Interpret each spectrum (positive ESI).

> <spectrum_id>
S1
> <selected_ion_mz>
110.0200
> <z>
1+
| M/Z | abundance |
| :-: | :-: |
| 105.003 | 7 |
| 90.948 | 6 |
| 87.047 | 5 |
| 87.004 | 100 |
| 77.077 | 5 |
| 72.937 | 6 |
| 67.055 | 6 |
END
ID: Probably not a sample metabolite as such: magnesium adduct ion, MgC2H4N3O+. A better scan would help confirm this. RT = 1.8 min

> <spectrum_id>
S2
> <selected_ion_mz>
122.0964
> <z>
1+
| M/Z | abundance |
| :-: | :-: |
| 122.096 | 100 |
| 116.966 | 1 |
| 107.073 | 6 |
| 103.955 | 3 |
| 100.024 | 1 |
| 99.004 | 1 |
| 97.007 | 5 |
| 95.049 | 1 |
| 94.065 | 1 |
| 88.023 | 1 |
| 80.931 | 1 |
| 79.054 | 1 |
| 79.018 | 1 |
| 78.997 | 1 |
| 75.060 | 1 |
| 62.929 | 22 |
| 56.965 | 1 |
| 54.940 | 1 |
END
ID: Ion C8H12N+, likely [M+H]+ of C8H11N; structure open. RT = 1.9 min

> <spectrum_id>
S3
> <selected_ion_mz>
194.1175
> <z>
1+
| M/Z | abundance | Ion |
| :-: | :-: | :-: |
| 194.117 | 100 | precursor |
| 136.047 | 2 |  |
| 135.044 | 61 | C8H7O2+ (C3H9N lost) |
| 130.989 | 3 |  |
| 129.979 | 4 |  |
| 112.978 | 3 |  |
| 112.967 | 1 |  |
| 111.968 | 9 |  |
| 107.049 | 3 | C7H7O+ (C4H9NO lost) |
| 71.952 | 8 |  |
| 70.942 | 1 |  |
| 58.066 | 17 | C3H8N+ (C8H8O2 lost) |
END
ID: [M]+ of C11H16NO2; a weak lead is (4-carboxyphenyl)methyl-trimethylazanium, C[N+](C)(C)Cc1ccc(C(=O)O)cc1 or something close to it. RT = 1.9 min.
Chance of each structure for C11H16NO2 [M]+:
  0.30 (4-carboxyphenyl)methyl-trimethylazanium, C[N+](C)(C)Cc1ccc(C(=O)O)cc1
  0.03 (3-carboxyphenyl)methyl-trimethylazanium, C[N+](C)(C)Cc1cccc(C(=O)O)c1
  0.67 other

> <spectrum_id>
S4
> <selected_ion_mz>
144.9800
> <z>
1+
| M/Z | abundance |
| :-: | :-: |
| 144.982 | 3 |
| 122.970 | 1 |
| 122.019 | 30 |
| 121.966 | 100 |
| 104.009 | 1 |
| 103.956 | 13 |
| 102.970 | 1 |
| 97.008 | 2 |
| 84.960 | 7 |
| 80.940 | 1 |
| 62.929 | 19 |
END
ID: Reads as inorganic or metal-containing ion. RT = 1.9 min

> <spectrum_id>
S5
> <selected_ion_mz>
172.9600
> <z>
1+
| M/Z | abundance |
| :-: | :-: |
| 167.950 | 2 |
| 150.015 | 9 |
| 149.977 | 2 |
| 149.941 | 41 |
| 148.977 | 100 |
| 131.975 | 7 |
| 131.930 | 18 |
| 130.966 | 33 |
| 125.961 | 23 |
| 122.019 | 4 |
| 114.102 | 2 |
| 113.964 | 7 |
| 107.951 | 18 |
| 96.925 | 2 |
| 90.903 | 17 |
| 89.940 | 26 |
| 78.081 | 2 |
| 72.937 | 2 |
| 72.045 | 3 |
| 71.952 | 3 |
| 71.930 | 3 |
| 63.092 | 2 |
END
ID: Reads as inorganic or metal-containing ion. RT = 1.9 min

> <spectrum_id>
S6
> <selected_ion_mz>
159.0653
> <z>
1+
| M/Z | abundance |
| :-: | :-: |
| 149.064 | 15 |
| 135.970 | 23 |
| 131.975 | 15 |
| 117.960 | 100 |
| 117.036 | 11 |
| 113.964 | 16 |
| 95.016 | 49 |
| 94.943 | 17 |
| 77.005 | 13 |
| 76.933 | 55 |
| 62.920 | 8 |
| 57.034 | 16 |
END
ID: Reads as inorganic or metal-containing ion. A better scan would help confirm this. RT = 1.9 min

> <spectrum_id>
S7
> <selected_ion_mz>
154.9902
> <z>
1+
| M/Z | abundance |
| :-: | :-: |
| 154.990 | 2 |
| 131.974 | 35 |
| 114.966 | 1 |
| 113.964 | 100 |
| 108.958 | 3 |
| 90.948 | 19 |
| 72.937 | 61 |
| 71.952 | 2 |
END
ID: Reads as inorganic or metal-containing ion. RT = 1.9 min

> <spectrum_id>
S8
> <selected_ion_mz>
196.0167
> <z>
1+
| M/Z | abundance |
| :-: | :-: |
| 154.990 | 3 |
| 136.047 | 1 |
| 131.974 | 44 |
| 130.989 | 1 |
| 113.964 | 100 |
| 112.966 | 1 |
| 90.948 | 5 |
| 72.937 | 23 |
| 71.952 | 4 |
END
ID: Reads as inorganic or metal-containing ion. RT = 1.9 min

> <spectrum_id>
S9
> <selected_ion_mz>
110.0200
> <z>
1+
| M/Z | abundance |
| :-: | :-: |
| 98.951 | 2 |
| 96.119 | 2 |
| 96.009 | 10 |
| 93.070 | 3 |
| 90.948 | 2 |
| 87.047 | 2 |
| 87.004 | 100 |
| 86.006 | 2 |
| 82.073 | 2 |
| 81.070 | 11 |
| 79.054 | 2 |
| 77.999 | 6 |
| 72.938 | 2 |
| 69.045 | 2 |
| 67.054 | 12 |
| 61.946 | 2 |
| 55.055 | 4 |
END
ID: Probably not a sample metabolite as such: magnesium adduct ion, MgC2H4N3O+. A better scan would help confirm this. RT = 1.9 min

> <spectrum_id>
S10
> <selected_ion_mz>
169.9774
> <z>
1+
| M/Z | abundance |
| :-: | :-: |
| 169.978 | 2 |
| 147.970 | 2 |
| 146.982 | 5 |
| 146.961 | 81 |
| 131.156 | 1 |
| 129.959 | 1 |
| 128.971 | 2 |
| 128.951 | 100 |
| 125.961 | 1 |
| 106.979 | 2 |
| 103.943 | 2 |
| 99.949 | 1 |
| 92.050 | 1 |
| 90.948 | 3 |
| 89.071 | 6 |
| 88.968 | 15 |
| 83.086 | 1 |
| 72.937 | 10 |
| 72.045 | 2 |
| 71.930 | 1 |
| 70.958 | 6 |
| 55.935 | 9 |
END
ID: Reads as inorganic or metal-containing ion. RT = 2.0 min

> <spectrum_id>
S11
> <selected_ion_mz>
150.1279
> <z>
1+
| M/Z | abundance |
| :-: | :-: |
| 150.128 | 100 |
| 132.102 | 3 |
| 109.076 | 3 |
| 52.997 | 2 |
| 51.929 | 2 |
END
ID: Tentative composition C10H16N+. RT = 2.0 min

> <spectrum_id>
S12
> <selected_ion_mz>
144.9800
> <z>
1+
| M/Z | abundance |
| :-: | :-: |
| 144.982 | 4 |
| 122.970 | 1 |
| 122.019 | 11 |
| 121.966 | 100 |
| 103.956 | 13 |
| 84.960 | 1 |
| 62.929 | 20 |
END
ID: Reads as inorganic or metal-containing ion. RT = 2.1 min

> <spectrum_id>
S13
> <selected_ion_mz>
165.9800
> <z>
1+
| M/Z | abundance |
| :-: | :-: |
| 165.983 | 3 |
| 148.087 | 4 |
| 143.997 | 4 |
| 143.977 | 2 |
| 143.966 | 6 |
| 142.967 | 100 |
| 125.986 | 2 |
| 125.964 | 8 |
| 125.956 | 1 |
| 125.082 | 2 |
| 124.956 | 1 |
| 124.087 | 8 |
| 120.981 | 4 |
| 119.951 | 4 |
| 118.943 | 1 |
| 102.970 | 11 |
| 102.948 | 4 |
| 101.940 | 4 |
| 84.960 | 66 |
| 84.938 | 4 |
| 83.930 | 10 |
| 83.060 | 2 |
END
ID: Reads as inorganic or metal-containing ion. RT = 2.1 min

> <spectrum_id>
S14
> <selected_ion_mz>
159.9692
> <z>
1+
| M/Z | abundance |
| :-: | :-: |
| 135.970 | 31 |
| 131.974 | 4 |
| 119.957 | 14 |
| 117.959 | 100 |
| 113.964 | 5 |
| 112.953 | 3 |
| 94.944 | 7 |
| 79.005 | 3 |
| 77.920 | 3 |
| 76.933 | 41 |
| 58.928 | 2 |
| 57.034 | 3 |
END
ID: Reads as inorganic or metal-containing ion. RT = 2.1 min

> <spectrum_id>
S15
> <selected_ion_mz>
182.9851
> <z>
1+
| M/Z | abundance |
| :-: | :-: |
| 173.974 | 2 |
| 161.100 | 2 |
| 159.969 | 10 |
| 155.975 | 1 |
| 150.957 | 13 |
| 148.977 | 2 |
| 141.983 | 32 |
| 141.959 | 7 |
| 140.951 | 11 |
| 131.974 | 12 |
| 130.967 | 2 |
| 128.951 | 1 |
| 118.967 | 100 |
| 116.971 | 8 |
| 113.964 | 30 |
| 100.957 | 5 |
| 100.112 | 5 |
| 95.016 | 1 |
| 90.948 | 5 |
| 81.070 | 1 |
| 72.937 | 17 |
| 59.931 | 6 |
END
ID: Reads as inorganic or metal-containing ion. RT = 2.1 min

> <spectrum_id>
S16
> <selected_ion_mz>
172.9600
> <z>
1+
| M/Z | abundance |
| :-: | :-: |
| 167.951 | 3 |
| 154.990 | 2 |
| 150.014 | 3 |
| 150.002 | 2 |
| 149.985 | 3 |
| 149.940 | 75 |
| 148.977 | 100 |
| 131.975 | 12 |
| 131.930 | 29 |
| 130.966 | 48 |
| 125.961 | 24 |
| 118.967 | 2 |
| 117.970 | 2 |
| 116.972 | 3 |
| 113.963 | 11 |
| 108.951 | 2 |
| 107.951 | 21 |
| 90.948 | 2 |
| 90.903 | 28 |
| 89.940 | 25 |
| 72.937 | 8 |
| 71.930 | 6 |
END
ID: Reads as inorganic or metal-containing ion. RT = 2.1 min

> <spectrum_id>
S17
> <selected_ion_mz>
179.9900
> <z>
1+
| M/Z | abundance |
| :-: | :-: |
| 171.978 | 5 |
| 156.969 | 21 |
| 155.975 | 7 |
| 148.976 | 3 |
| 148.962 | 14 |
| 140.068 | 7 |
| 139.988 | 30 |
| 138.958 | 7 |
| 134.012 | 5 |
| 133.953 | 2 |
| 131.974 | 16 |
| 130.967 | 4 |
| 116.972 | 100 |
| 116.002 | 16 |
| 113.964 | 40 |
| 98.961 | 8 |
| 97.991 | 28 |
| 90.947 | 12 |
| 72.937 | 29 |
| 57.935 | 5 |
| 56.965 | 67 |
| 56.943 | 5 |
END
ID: Reads as inorganic or metal-containing ion. RT = 2.1 min

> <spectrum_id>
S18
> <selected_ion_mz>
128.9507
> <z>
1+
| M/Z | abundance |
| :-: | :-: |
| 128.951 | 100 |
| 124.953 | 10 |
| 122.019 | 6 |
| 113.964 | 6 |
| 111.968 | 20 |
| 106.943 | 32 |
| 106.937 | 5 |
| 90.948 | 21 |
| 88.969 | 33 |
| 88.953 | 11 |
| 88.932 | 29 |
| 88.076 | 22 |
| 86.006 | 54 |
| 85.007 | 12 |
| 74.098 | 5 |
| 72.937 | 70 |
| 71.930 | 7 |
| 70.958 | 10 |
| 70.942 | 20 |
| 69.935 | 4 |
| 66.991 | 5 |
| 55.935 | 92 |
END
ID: Reads as inorganic or metal-containing ion. RT = 2.1 min

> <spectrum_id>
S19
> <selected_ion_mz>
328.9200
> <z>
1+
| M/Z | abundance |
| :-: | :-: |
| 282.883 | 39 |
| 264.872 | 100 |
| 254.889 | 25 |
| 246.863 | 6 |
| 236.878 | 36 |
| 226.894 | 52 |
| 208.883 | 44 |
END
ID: Reads as inorganic or metal-containing ion. RT = 2.1 min

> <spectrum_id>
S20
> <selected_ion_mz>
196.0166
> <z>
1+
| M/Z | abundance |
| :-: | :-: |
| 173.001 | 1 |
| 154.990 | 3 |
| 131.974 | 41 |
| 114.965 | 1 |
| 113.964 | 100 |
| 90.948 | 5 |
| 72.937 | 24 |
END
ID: Reads as inorganic or metal-containing ion. RT = 2.2 min

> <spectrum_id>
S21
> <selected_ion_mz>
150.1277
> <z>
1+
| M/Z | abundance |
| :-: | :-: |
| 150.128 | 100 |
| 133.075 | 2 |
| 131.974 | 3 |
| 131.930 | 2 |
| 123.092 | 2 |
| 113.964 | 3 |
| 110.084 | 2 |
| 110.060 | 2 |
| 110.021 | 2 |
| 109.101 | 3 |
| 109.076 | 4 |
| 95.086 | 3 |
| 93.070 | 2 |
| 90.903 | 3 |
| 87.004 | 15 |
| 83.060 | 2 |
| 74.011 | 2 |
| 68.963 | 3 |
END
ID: Tentative composition C10H16N+. RT = 2.2 min

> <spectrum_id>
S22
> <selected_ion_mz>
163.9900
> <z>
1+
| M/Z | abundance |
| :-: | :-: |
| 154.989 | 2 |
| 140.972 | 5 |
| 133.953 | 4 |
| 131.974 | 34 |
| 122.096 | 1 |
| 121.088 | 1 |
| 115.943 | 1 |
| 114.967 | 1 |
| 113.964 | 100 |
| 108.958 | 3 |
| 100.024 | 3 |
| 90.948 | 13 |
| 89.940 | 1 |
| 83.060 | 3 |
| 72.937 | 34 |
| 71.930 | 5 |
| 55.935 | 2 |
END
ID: Reads as inorganic or metal-containing ion. RT = 2.3 min

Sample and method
Mass spectrometer: Q Exactive
Method: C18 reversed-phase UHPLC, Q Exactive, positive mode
Run type: blank
Dataset: SEED - Rat Cecum
